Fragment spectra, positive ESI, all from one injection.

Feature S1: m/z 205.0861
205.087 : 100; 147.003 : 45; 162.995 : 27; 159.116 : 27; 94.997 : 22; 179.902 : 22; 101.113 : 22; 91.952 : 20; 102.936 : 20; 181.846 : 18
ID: Ion formula probably C12H13O3+. A better scan would help confirm this. Elutes at 30.2 min.

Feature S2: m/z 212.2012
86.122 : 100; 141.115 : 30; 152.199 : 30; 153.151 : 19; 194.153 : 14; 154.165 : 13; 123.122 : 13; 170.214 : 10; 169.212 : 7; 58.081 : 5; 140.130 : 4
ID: Ion formula probably C13H26NO+. A better scan would help confirm this. Much of the strong signal is not assigned to this ion. Elutes at 30.2 min.

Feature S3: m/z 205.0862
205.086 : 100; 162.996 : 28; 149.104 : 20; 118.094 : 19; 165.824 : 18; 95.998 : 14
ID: Ion formula probably C12H13O3+. A better scan would help confirm this. Elutes at 30.4 min.

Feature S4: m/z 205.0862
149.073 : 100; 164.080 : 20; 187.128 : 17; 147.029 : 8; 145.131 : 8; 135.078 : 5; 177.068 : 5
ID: Ion formula probably C12H13O3+. A better scan would help confirm this. Much of the strong signal is not assigned to this ion. Elutes at 30.4 min.

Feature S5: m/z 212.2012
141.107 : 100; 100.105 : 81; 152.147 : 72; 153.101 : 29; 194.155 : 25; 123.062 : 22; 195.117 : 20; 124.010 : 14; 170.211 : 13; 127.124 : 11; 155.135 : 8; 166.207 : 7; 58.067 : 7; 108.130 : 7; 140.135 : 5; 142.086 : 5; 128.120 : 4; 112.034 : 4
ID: Ion formula probably C13H26NO+. Much of the strong signal is not assigned to this ion. Elutes at 30.4 min.

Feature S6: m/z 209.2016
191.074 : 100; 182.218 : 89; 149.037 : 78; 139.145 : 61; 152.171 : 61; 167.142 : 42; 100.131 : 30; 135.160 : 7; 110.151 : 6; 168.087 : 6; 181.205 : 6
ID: Reads as siloxane background ion. A better scan would help confirm this. Elutes at 30.5 min.

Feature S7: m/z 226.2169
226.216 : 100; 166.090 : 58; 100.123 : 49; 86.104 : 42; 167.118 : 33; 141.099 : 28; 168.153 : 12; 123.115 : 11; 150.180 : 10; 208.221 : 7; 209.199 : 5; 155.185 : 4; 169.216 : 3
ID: Ion formula probably C14H28NO+. A better scan would help confirm this. Elutes at 30.5 min.

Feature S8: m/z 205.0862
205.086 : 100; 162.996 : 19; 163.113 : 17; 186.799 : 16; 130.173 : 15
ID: Ion formula probably C12H13O3+. Elutes at 30.6 min.

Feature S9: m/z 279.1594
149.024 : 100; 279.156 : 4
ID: C16H23O4+; most likely C16H22O4 as [M+H]+. No structure assigned. Class: Benzene and substituted derivatives. Elutes at 30.6 min.
Peaks:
- 279.156 = precursor
- 149.024 = C8H5O3+
Possible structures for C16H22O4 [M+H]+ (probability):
- 0.27 Dibutyl phthalate, CCCCOC(=O)c1ccccc1C(=O)OCCCC
- 0.06 Diisobutyl phthalate, CC(C)COC(=O)c1ccccc1C(=O)OCC(C)C
- 0.05 Octyl hydrogen phthalate, CCCCCCCCOC(=O)c1ccccc1C(=O)O
- 0.62 none of these

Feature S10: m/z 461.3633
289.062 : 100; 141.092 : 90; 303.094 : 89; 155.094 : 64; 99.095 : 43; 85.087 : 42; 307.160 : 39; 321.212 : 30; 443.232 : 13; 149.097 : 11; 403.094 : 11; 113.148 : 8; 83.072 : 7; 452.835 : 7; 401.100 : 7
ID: Ion formula probably C29H49O4+. This ion alone may not settle the call. Much of the strong signal is not assigned to this ion. Elutes at 30.7 min.

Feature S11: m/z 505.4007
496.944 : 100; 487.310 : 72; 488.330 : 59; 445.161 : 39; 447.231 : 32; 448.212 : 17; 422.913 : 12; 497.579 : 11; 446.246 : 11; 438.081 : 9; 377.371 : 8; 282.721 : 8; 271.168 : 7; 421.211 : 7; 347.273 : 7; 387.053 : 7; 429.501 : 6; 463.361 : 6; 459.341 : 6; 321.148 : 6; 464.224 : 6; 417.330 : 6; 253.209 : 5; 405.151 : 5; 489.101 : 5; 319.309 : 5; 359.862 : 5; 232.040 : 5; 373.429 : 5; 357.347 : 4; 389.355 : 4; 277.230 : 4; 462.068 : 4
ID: Ion formula probably C30H53N2O4+. A better scan would help confirm this. Much of the strong signal is not assigned to this ion. Elutes at 30.7 min.

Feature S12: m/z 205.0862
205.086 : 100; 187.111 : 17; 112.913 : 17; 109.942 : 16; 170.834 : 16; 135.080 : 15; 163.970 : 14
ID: Ion formula probably C12H13O3+. A better scan would help confirm this. Elutes at 30.7 min.

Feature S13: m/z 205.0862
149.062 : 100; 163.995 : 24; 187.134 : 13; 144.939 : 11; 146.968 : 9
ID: Ion formula probably C12H13O3+. A better scan would help confirm this. Much of the strong signal is not assigned to this ion. Elutes at 30.8 min.

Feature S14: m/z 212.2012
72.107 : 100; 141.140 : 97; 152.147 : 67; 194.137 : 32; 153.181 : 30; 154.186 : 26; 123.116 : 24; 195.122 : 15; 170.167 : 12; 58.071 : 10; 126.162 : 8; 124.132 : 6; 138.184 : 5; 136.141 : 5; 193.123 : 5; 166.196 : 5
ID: Ion formula probably C13H26NO+. Much of the strong signal is not assigned to this ion. Elutes at 30.8 min.

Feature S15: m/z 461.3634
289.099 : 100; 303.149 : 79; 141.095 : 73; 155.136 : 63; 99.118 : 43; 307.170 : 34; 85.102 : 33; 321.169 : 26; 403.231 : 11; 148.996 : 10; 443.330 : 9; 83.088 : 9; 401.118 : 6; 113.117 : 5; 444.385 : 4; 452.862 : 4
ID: Ion formula probably C29H49O4+. This ion alone may not settle the call. Much of the strong signal is not assigned to this ion. Elutes at 30.9 min.

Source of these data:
Mass spectrometer: LTQ Velos ETD
Sample: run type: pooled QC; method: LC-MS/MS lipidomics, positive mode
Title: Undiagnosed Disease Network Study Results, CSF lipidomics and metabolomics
Tags: metabolomics, lipidomics, rare disease, cerebrospinal fluid, undiagnosed diseases
